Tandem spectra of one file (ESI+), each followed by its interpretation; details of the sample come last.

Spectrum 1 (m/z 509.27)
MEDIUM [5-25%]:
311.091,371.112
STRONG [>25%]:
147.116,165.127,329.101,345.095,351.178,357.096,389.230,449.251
Unassigned. Retention time: 4.5 min.

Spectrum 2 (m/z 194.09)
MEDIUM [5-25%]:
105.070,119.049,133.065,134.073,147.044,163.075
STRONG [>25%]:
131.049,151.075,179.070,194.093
Unknown. Retention time: 4.5 min.

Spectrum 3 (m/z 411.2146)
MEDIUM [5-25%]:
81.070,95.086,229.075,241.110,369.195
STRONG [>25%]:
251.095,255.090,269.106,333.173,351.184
Small ions: 95.086 C7H11+, 81.070 C6H9+. Retention time: 4.5 min.

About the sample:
Species: Euphorbiaceae
MS platform: Q-Exactive Plus
Preparation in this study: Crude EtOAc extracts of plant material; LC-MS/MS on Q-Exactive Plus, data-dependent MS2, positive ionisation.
Material: plant crude extract
Extract: ethyl acetate
Method: Q-Exactive Plus, ddMS2, positive mode
Setting: New Caledonia
Title: New Caledonian Euphorbiaceae part2
MassIVE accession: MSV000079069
